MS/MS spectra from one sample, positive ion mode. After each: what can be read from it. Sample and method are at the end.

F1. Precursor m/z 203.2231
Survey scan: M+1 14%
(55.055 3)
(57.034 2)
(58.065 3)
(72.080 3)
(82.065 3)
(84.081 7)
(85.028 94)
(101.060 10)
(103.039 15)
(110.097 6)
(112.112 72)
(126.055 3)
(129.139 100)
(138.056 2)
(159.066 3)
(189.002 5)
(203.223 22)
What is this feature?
Best structure, with high confidence: Spermine, NCCCNCCCCNCCCN (C10H26N4, [M+H]+). Some main peaks are unassigned, so the spectrum may be mixed. RT 2.9 min. Energy setting: 32.

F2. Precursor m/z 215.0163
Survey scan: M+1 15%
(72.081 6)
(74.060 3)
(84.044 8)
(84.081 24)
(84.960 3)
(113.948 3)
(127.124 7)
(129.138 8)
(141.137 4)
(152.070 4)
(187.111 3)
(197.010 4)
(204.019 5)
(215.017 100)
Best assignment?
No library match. No confident formula. RT 2.9 min. Energy setting: 32.

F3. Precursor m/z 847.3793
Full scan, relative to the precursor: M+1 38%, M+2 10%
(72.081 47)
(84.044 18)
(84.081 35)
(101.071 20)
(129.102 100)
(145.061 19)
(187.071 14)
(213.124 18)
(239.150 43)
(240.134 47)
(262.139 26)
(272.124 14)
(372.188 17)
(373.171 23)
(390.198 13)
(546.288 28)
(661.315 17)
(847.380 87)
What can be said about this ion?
Likely formula C33H54N10O16 ([M+H]+, ion C33H55N10O16+). Likely class: Carboxylic acids and derivatives. RT 2.9 min. Energy setting: 32.
Assigned peaks: 847.380 = precursor; 272.124 = C11H18N3O5+; 262.139 = C10H20N3O5+; 240.134 = C11H18N3O3+; 213.124 = C10H17N2O3+; 187.071 = C7H11N2O4+; 145.061 = C5H9N2O3+; 129.102 = C6H13N2O+; 101.071 = C4H9N2O+; 84.081 = C5H10N+; 84.044 = C4H6NO+; 72.081 = C4H10N+

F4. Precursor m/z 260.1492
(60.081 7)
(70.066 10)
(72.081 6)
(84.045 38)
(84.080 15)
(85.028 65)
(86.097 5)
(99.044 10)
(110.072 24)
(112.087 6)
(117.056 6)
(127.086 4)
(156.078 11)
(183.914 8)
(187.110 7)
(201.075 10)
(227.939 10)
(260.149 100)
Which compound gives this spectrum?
The ion is C12H22NO5+. Likely class: Fatty Acyls. The spectrum may be mixed. RT 2.9 min. Energy setting: 32.
Assigned peaks: 260.149 = precursor; 201.075 = C9H13O5+ loss of C3H9N; 117.056 = C5H9O3+; 99.044 = C5H7O2+; 86.097 = C5H12N+; 85.028 = C4H5O2+; 84.080 = C5H10N+; 84.045 = C4H6NO+; 72.081 = C4H10N+; 70.066 = C4H8N+; 60.081 = C3H10N+

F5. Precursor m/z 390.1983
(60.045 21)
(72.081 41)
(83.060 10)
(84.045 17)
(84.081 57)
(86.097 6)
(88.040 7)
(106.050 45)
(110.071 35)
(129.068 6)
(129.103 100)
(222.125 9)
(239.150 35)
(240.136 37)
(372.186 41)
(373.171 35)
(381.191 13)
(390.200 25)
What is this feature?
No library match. No confident formula. Fragments with one fitting formula: 129.103 C6H13N2O+, 110.071 C5H8N3+, 106.050 C3H8NO3+, 88.040 C3H6NO2+, 86.097 C5H12N+, 84.081 C5H10N+, 84.045 C4H6NO+, 83.060 C4H7N2+, 72.081 C4H10N+, 60.045 C2H6NO+. The spectrum may be mixed. RT 2.9 min. Energy setting: 32.

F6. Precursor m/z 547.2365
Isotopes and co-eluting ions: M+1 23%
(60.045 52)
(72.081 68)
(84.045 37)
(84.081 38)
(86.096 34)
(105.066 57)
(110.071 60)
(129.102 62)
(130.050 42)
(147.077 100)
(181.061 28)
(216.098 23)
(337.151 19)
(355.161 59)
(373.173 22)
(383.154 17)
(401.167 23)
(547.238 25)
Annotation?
Likely formula C21H34N6O11 ([M+H]+, ion C21H35N6O11+). A better scan would help confirm this. RT 2.9 min. Energy setting: 32.
Candidates for C21H34N6O11 [M+H]+, with the chance of each: CC(C)C(NC(=O)CNC(=O)C(CC(=O)O)NC(=O)C(N)CCC(=O)O)C(=O)NC(CCC(N)=O)C(=O)O (in silico): 0.11; not listed: 0.89
Assigned peaks: 547.238 = precursor; 401.167 = C16H25N4O8+; 383.154 = C15H27O11+; 373.173 = C15H25N4O7+; 216.098 = C8H14N3O4+; 181.061 = C8H9N2O3+; 147.077 = C5H11N2O3+; 130.050 = C5H8NO3+; 129.102 = C6H13N2O+; 110.071 = C5H8N3+; 105.066 = C3H9N2O2+; 86.096 = C5H12N+; 84.081 = C5H10N+; 84.045 = C4H6NO+; 72.081 = C4H10N+; 60.045 = C2H6NO+

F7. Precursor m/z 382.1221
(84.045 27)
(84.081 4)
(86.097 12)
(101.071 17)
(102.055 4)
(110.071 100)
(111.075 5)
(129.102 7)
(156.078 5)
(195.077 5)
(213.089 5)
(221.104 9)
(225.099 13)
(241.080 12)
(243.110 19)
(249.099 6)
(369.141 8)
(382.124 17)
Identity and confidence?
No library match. No confident formula. Fragments with one fitting formula: 129.102 C6H13N2O+, 110.071 C5H8N3+, 101.071 C4H9N2O+, 86.097 C5H12N+, 84.045 C4H6NO+. The spectrum may be mixed. RT 3.0 min. Energy setting: 32.

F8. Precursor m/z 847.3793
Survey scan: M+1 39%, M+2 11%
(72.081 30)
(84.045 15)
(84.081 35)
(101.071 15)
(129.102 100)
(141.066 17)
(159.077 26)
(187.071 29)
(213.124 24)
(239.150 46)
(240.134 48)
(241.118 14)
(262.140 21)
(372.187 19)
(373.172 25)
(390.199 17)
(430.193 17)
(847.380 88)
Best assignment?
Likely formula C33H54N10O16 ([M+H]+, ion C33H55N10O16+). Likely class: Carboxylic acids and derivatives. RT 3.0 min. Energy setting: 32.
Assigned peaks: 847.380 = precursor; 262.140 = C10H20N3O5+; 241.118 = C11H17N2O4+; 240.134 = C11H18N3O3+; 239.150 = C11H19N4O2+; 213.124 = C10H17N2O3+; 187.071 = C7H11N2O4+; 159.077 = C6H11N2O3+; 141.066 = C6H9N2O2+; 129.102 = C6H13N2O+; 101.071 = C4H9N2O+; 84.081 = C5H10N+; 84.045 = C4H6NO+; 72.081 = C4H10N+

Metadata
Species: Homo sapiens
Acquired on: Thermo Q Exactive HF-X Orbitrap
Preparation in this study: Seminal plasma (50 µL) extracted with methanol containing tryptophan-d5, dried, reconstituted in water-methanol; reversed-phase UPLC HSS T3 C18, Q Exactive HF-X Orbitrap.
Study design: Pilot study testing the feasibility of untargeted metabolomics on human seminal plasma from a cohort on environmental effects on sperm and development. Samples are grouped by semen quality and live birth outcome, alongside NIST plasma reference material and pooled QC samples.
Birth outcome: Live birth
Material: seminal plasma
Clinical group: low semen quality
Sample: chromatography: Reversed phase; Acquity UPLC HSS T3 C18 (100 x 2.1mm, 1.8um)
Title: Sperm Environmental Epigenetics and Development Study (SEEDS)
